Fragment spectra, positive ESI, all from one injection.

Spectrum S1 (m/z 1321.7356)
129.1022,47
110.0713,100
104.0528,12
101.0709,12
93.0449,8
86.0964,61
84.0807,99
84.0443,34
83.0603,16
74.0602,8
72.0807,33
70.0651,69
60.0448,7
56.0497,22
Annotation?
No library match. Formula: undetermined. Fragments with one fitting formula: 110.0713 C5H8N3+, 101.0709 C4H9N2O+, 93.0449 C5H5N2+, 86.0964 C5H12N+, 84.0807 C5H10N+, 84.0443 C4H6NO+, 83.0603 C4H7N2+, 74.0602 C3H8NO+, 72.0807 C4H10N+, 70.0651 C4H8N+, 60.0448 C2H6NO+, 56.0497 C3H6N+. Commonly read as 110.0713 (histidine immonium), 86.0964 (leucine or isoleucine immonium), 84.0807 (lysine or pipecolate immonium), though other structures fit. RT 4.2 min.

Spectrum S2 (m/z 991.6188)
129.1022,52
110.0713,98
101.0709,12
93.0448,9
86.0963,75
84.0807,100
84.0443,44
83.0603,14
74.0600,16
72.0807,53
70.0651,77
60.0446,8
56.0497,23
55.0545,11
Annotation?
Likely formula C24H41N5O6 ([2M+H]+, ion C48H83N10O12+). This ion alone may not settle the call. (p = 0.74). RT 4.2 min.
Fragment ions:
- m/z 55.0545 C4H7+
- m/z 56.0497 C3H6N+
- m/z 60.0446 C2H6NO+
- m/z 70.0651 C4H8N+
- m/z 72.0807 C4H10N+
- m/z 74.0600 C3H8NO+
- m/z 83.0603 C4H7N2+
- m/z 84.0443 C4H6NO+
- m/z 84.0807 C5H10N+
- m/z 86.0963 C5H12N+
- m/z 93.0448 C5H5N2+
- m/z 101.0709 C4H9N2O+
- m/z 110.0713 C5H8N3+

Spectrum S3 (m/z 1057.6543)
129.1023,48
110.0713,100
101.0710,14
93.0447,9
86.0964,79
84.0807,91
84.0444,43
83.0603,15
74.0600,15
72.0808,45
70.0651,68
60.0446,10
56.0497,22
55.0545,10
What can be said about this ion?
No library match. Formula: undetermined. Fragments with one fitting formula: 110.0713 C5H8N3+, 101.0710 C4H9N2O+, 93.0447 C5H5N2+, 86.0964 C5H12N+, 84.0807 C5H10N+, 84.0444 C4H6NO+, 83.0603 C4H7N2+, 74.0600 C3H8NO+, 72.0808 C4H10N+, 70.0651 C4H8N+, 60.0446 C2H6NO+, 56.0497 C3H6N+, 55.0545 C4H7+. Commonly read as 110.0713 (histidine immonium), 86.0964 (leucine or isoleucine immonium), 84.0807 (lysine or pipecolate immonium), though other structures fit. RT 4.2 min.

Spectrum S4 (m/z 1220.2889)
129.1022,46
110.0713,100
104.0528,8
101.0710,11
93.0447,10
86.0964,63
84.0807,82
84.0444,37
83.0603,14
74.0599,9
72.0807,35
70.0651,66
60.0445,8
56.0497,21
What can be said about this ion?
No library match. Formula: undetermined. Fragments with one fitting formula: 110.0713 C5H8N3+, 101.0710 C4H9N2O+, 93.0447 C5H5N2+, 86.0964 C5H12N+, 84.0807 C5H10N+, 84.0444 C4H6NO+, 83.0603 C4H7N2+, 74.0599 C3H8NO+, 72.0807 C4H10N+, 70.0651 C4H8N+, 60.0445 C2H6NO+, 56.0497 C3H6N+. Commonly read as 110.0713 (histidine immonium), 86.0964 (leucine or isoleucine immonium), 84.0807 (lysine or pipecolate immonium), though other structures fit. RT 4.2 min.

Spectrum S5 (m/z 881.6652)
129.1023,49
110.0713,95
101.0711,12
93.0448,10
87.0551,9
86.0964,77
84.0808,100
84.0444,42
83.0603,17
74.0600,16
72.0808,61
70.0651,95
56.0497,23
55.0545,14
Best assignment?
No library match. Formula: undetermined. Fragments with one fitting formula: 110.0713 C5H8N3+, 101.0711 C4H9N2O+, 93.0448 C5H5N2+, 87.0551 C3H7N2O+, 86.0964 C5H12N+, 84.0808 C5H10N+, 84.0444 C4H6NO+, 83.0603 C4H7N2+, 74.0600 C3H8NO+, 72.0808 C4H10N+, 70.0651 C4H8N+, 56.0497 C3H6N+, 55.0545 C4H7+. Commonly read as 110.0713 (histidine immonium), 86.0964 (leucine or isoleucine immonium), 84.0808 (lysine or pipecolate immonium), though other structures fit. RT 4.2 min.

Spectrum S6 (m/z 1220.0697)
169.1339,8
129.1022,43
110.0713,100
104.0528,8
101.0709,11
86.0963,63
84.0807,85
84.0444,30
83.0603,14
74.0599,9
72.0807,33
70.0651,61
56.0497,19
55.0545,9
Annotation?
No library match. Formula: undetermined. Fragments with one fitting formula: 169.1339 C9H17N2O+, 110.0713 C5H8N3+, 101.0709 C4H9N2O+, 86.0963 C5H12N+, 84.0807 C5H10N+, 84.0444 C4H6NO+, 83.0603 C4H7N2+, 74.0599 C3H8NO+, 72.0807 C4H10N+, 70.0651 C4H8N+, 56.0497 C3H6N+, 55.0545 C4H7+. Commonly read as 110.0713 (histidine immonium), 86.0963 (leucine or isoleucine immonium), 84.0807 (lysine or pipecolate immonium), though other structures fit. RT 4.2 min.

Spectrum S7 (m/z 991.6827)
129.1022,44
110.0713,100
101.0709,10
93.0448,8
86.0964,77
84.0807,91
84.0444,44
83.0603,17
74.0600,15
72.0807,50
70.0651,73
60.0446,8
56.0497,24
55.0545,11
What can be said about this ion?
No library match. Formula: undetermined. Fragments with one fitting formula: 110.0713 C5H8N3+, 101.0709 C4H9N2O+, 93.0448 C5H5N2+, 86.0964 C5H12N+, 84.0807 C5H10N+, 84.0444 C4H6NO+, 83.0603 C4H7N2+, 74.0600 C3H8NO+, 72.0807 C4H10N+, 70.0651 C4H8N+, 60.0446 C2H6NO+, 56.0497 C3H6N+, 55.0545 C4H7+. Commonly read as 110.0713 (histidine immonium), 86.0964 (leucine or isoleucine immonium), 84.0807 (lysine or pipecolate immonium), though other structures fit. RT 4.2 min.

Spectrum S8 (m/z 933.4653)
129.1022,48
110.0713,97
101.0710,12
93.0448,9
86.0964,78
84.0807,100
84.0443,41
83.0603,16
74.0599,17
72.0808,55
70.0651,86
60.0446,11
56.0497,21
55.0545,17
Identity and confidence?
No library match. Formula: undetermined. Fragments with one fitting formula: 110.0713 C5H8N3+, 101.0710 C4H9N2O+, 93.0448 C5H5N2+, 86.0964 C5H12N+, 84.0807 C5H10N+, 84.0443 C4H6NO+, 83.0603 C4H7N2+, 74.0599 C3H8NO+, 72.0808 C4H10N+, 70.0651 C4H8N+, 60.0446 C2H6NO+, 56.0497 C3H6N+, 55.0545 C4H7+. Commonly read as 110.0713 (histidine immonium), 86.0964 (leucine or isoleucine immonium), 84.0807 (lysine or pipecolate immonium), though other structures fit. RT 4.2 min.

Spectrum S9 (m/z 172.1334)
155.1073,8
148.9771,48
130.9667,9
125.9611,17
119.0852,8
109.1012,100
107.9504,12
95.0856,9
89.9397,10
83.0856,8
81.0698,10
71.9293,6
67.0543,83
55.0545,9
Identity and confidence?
Likely formula C9H14O2 ([M+NH4]+, ion C9H18NO2+). (p = 0.90). RT 4.2 min.
Fragment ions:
- m/z 55.0545 C4H7+
- m/z 67.0543 C5H7+
- m/z 81.0698 C6H9+ (C3H9NO2 lost)
- m/z 83.0856 C6H11+ (C3H7NO2 lost)
- m/z 95.0856 C7H11+ (C2H7NO2 lost)
- m/z 109.1012 C8H13+ (CH5NO2 lost)
- m/z 119.0852 C9H11+ (2 H2O + NH3 lost)
- m/z 155.1073 C9H15O2+ (NH3 lost)

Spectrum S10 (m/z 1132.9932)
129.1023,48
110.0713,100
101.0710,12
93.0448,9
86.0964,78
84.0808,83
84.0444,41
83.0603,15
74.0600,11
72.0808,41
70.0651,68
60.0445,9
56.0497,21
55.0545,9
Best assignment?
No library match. Formula: undetermined. Fragments with one fitting formula: 110.0713 C5H8N3+, 101.0710 C4H9N2O+, 93.0448 C5H5N2+, 86.0964 C5H12N+, 84.0808 C5H10N+, 84.0444 C4H6NO+, 83.0603 C4H7N2+, 74.0600 C3H8NO+, 72.0808 C4H10N+, 70.0651 C4H8N+, 60.0445 C2H6NO+, 56.0497 C3H6N+, 55.0545 C4H7+. Commonly read as 110.0713 (histidine immonium), 86.0964 (leucine or isoleucine immonium), 84.0808 (lysine or pipecolate immonium), though other structures fit. RT 4.3 min.

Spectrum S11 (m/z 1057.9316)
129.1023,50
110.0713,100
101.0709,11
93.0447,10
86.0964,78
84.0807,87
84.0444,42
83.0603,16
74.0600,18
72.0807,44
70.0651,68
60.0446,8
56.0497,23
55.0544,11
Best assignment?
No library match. Formula: undetermined. Fragments with one fitting formula: 110.0713 C5H8N3+, 101.0709 C4H9N2O+, 93.0447 C5H5N2+, 86.0964 C5H12N+, 84.0807 C5H10N+, 84.0444 C4H6NO+, 83.0603 C4H7N2+, 74.0600 C3H8NO+, 72.0807 C4H10N+, 70.0651 C4H8N+, 60.0446 C2H6NO+, 56.0497 C3H6N+, 55.0544 C4H7+. Commonly read as 110.0713 (histidine immonium), 86.0964 (leucine or isoleucine immonium), 84.0807 (lysine or pipecolate immonium), though other structures fit. RT 4.2 min.

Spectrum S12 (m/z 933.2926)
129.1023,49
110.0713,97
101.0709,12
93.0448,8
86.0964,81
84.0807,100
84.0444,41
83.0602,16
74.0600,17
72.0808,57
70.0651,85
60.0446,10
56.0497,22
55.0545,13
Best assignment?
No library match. Formula: undetermined. Fragments with one fitting formula: 110.0713 C5H8N3+, 101.0709 C4H9N2O+, 93.0448 C5H5N2+, 86.0964 C5H12N+, 84.0807 C5H10N+, 84.0444 C4H6NO+, 83.0602 C4H7N2+, 74.0600 C3H8NO+, 72.0808 C4H10N+, 70.0651 C4H8N+, 60.0446 C2H6NO+, 56.0497 C3H6N+, 55.0545 C4H7+. Commonly read as 110.0713 (histidine immonium), 86.0964 (leucine or isoleucine immonium), 84.0807 (lysine or pipecolate immonium), though other structures fit. RT 4.2 min.

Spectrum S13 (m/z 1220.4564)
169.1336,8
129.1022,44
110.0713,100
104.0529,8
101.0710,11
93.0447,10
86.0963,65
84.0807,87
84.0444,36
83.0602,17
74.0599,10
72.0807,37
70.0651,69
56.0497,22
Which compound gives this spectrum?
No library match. Formula: undetermined. Fragments with one fitting formula: 169.1336 C9H17N2O+, 110.0713 C5H8N3+, 101.0710 C4H9N2O+, 93.0447 C5H5N2+, 86.0963 C5H12N+, 84.0807 C5H10N+, 84.0444 C4H6NO+, 83.0602 C4H7N2+, 74.0599 C3H8NO+, 72.0807 C4H10N+, 70.0651 C4H8N+, 56.0497 C3H6N+. Commonly read as 110.0713 (histidine immonium), 86.0963 (leucine or isoleucine immonium), 84.0807 (lysine or pipecolate immonium), though other structures fit. RT 4.2 min.

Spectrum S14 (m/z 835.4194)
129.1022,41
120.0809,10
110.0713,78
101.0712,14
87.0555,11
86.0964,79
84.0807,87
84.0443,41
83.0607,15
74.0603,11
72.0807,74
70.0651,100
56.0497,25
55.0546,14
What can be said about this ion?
Tentative composition C36H60N8NaO13+. This ion alone may not settle the call. (p = 0.57). RT 4.2 min.
Fragment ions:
- m/z 55.0546 C4H7+
- m/z 56.0497 C3H6N+
- m/z 70.0651 C4H8N+
- m/z 72.0807 C4H10N+
- m/z 74.0603 C3H8NO+
- m/z 83.0607 C4H7N2+
- m/z 84.0443 C4H6NO+
- m/z 84.0807 C5H10N+
- m/z 86.0964 C5H12N+
- m/z 87.0555 C3H7N2O+
- m/z 101.0712 C4H9N2O+
- m/z 110.0713 C5H8N3+

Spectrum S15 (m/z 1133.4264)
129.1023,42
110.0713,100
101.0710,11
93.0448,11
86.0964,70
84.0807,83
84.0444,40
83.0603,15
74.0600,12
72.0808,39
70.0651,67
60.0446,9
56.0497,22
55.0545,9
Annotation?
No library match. Formula: undetermined. Fragments with one fitting formula: 110.0713 C5H8N3+, 101.0710 C4H9N2O+, 93.0448 C5H5N2+, 86.0964 C5H12N+, 84.0807 C5H10N+, 84.0444 C4H6NO+, 83.0603 C4H7N2+, 74.0600 C3H8NO+, 72.0808 C4H10N+, 70.0651 C4H8N+, 60.0446 C2H6NO+, 56.0497 C3H6N+, 55.0545 C4H7+. Commonly read as 110.0713 (histidine immonium), 86.0964 (leucine or isoleucine immonium), 84.0807 (lysine or pipecolate immonium), though other structures fit. RT 4.2 min.

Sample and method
Organism: Mus musculus
MS platform: Q Exactive
Study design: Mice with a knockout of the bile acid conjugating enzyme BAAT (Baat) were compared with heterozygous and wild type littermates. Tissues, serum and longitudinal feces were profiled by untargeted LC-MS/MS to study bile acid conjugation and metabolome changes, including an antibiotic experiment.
Extract: 70% methanol
Material: liver
Project: BAAT knockout mouse metabolome
Keywords: Mouse, bile acid, BAAT
Repository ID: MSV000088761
